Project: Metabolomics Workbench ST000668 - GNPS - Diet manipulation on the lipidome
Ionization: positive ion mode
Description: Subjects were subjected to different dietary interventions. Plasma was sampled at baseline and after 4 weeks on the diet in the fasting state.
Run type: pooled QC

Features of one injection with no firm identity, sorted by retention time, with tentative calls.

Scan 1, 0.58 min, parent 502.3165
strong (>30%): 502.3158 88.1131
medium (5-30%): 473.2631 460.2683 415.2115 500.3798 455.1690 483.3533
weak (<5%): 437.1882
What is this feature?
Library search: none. Formula: undetermined. Neutral losses: C3H6 to 460.2683. Small ions: 88.1131 C5H14N+.

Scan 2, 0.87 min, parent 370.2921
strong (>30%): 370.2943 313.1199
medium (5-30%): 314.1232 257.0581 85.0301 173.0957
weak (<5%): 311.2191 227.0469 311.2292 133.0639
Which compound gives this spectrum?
Ion formula probably C21H40NO4+. This spectrum alone may not be enough to confirm it.

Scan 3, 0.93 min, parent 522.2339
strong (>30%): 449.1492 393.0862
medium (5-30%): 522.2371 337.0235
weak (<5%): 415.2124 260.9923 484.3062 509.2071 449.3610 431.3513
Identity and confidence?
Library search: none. Formula candidates: C23H40NO10S+ (63% of fragment height).

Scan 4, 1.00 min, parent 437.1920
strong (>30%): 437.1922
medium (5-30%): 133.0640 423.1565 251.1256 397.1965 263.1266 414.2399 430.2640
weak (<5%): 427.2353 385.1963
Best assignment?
Ion formula probably C24H30NaO6+. Estimated probability 0.57.
Peak formulas, by exact mass: 437.1922: C24H30NaO6+ precursor; 133.0640: C9H9O+

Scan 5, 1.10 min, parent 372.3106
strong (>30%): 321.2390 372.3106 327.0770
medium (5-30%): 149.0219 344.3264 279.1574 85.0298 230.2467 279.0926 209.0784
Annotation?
Ion formula probably C21H42NO4+. This scan alone may not settle the call. Some main peaks are unassigned, so the spectrum may be mixed.

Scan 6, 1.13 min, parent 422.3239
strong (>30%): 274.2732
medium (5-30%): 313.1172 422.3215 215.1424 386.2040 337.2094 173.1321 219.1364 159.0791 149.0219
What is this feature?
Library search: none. Formula candidates: C25H44NO4+ (54% of fragment height). Small ions: 173.1321 C13H17+.

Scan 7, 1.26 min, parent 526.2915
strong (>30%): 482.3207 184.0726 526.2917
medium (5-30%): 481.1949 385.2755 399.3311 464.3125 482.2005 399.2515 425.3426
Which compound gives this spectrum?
Ion formula C27H45NO7P+; adduct and structure open.

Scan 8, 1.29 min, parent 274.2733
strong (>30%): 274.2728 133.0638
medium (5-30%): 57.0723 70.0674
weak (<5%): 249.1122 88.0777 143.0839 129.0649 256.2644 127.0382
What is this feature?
Likely formula C16H32O2 ([M+NH4]+, ion C16H36NO2+).

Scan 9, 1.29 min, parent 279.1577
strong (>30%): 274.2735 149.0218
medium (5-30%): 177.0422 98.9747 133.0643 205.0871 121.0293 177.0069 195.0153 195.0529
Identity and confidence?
Likely formula C16H22O4 ([M+H]+, ion C16H23O4+). Some main peaks are unassigned, so the spectrum may be mixed.

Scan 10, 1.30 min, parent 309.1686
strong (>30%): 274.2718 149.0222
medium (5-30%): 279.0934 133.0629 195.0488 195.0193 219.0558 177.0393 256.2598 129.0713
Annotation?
Ion formula probably C17H25O5+. Some main peaks are unassigned, so the spectrum may be mixed.

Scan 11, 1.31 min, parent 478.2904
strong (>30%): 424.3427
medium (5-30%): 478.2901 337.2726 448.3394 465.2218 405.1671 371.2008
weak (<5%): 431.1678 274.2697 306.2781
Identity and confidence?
Ion formula probably C23H45NO7P+. Some main peaks are unassigned, so the spectrum may be mixed.

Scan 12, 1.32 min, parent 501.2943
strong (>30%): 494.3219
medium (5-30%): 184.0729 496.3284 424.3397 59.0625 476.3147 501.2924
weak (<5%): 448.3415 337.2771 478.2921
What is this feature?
Ion formula probably C24H47NaO7P+. This ion alone may not settle the call. Some main peaks are unassigned, so the spectrum may be mixed.

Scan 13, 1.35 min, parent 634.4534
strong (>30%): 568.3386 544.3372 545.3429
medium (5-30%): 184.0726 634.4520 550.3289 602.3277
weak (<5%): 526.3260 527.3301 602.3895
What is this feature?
Ion formula probably C33H64NO10+. This scan alone may not settle the call. Some main peaks are unassigned, so the spectrum may be mixed.

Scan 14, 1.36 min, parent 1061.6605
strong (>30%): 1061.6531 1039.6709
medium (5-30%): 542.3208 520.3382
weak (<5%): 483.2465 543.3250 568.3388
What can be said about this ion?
Ion formula probably C52H100N2NaO14P2+. This scan alone may not settle the call.

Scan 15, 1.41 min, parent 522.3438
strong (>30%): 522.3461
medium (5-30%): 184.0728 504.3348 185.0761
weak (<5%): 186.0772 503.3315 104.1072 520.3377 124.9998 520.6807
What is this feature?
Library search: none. Formula: undetermined. Neutral losses: H2O to 504.3348. Small ions: 104.1072 C5H14NO+.

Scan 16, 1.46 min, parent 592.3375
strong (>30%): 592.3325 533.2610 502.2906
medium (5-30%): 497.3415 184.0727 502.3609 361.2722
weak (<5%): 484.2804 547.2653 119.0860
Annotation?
A weak lead: LPC 22:5, C30H52NO7P, [M+Na]+. This ion alone may not settle the call. Estimated probability 0.69.
Peak formulas, by exact mass: 592.3325: C30H52NNaO7P+ precursor; 533.2610: C27H43NaO7P+ (C3H9N lost); 119.0860: C9H11+

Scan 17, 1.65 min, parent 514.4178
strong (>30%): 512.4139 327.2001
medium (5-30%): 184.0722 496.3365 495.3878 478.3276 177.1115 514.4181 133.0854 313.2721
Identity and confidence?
Ion formula probably C26H58NO8+. The selected precursor is its M+2 isotope peak. Estimated probability 0.51.

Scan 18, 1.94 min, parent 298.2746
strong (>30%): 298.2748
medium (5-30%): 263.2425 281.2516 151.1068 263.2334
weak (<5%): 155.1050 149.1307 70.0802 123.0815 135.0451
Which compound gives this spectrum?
Ion formula probably C18H36NO2+.

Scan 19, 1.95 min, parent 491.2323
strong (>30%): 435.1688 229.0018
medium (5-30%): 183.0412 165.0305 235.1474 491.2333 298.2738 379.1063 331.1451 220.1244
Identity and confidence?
Ion formula probably C23H41O7P2+. Estimated probability 0.59.
Peak formulas, by exact mass: 491.2333: C23H41O7P2+ precursor; 435.1688: C19H33O7P2+ (C4H8 lost); 379.1063: C15H25O7P2+; 331.1451: C12H29O6P2+; 235.1474: C18H19+; 229.0018: C5H11O6P2+; 165.0305: C5H10O4P+

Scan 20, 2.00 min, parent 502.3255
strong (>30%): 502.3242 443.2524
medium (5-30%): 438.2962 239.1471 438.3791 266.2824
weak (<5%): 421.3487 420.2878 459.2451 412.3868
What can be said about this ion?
Ion formula probably C24H50NNaO6P+. Estimated probability 0.57.
Peak formulas, by exact mass: 502.3242: C24H50NNaO6P+ precursor; 443.2524: C21H41NaO6P+ (C3H9N lost); 438.2962: C21H45NO6P+ (C3H5Na lost); 420.2878: C21H43NO5P+ (C3H7NaO lost); 266.2824: C18H36N+
Ranked candidates for C24H50NO6P [M+Na]+: CCCCCCCCCCCCCCCC1OCC(COP(=O)([O-])OCC[N+](C)(C)C)O1 0.30; other 0.70

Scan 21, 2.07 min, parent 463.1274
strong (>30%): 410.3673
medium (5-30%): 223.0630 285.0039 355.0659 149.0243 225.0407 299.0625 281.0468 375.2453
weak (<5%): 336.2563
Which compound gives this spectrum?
Ion formula probably C23H22F3N2O3S+. This scan alone may not settle the call. Some main peaks are unassigned, so the spectrum may be mixed.

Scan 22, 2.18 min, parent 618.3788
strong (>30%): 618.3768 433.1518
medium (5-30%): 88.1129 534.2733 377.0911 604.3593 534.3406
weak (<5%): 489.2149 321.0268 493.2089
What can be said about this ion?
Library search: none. Formula candidates: C38H52NO6+ (64% of fragment height). Small ions: 88.1129 C5H14N+.

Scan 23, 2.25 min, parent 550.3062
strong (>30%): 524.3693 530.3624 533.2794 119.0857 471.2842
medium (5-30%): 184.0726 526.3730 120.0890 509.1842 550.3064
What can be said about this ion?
Ion formula probably C33H42NO6+. The selected precursor is its M+2 isotope peak.

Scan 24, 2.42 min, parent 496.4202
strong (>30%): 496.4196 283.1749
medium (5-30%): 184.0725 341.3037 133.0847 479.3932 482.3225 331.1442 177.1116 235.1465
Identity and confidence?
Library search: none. Formula: undetermined. Neutral losses: NH3 to 479.3932.

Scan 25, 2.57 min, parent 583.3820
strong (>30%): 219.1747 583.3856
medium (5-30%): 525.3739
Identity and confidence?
Ion formula probably C33H51N4O5+. Estimated probability 0.57.
Peak formulas, by exact mass: 583.3856: C33H51N4O5+ precursor; 219.1747: C15H23O+
Ranked candidates for C33H47N3O5 [M+NH4]+: CC(C)(C)c1cc(Cn2c(=O)[nH]c(=O)n(Cc3cc(C(C)(C)C)c(O)c(C(C)(C)C)c3)c2=O)cc(C(C)(C)C)c1O 0.46; other 0.54

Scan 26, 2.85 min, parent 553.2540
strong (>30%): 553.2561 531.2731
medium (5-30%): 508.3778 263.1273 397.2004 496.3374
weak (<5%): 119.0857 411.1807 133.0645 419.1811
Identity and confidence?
Ion formula probably C33H38NaO6+. This ion alone may not settle the call.

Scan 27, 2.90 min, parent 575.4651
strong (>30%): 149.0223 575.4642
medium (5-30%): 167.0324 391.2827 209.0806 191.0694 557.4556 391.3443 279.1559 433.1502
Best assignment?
Ion formula probably C36H63O5+. Estimated probability 0.86.
Peak formulas, by exact mass: 575.4642: C36H63O5+ precursor; 557.4556: C36H61O4+ (H2O lost); 391.3443: C22H47O5+; 391.2827: C24H39O4+; 209.0806: C11H13O4+; 191.0694: C11H11O3+; 167.0324: C8H7O4+; 149.0223: C8H5O3+

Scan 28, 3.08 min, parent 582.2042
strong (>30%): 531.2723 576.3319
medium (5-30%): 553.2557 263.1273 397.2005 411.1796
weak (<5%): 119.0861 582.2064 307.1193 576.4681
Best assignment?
Reads as siloxane background ion. This scan alone may not settle the call. Estimated probability 0.92.

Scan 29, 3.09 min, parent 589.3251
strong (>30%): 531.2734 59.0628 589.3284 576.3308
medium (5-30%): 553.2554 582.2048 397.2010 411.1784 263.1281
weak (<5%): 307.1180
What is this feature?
Ion formula probably C35H45N2O6+. This ion alone may not settle the call.

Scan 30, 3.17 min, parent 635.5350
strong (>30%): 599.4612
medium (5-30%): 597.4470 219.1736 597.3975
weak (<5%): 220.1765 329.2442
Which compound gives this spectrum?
Ion formula probably C38H71N2O5+. This ion alone may not settle the call. Some main peaks are unassigned, so the spectrum may be mixed.
